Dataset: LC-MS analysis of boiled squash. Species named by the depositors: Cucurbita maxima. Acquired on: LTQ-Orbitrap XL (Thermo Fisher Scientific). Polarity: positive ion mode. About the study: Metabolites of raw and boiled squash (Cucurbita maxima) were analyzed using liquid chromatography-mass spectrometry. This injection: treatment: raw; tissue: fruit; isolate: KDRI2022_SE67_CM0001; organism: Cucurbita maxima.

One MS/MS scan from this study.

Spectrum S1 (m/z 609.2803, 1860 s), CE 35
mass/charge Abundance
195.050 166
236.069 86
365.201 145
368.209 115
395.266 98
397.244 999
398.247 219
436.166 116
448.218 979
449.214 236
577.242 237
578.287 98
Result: Ion formula C33H41N2O9+; adduct and structure open. This scan alone may not settle the call.
Assigned peaks: 195.050 C6H11O7+; 236.069 C15H10NO2+; 365.201 C26H25N2+
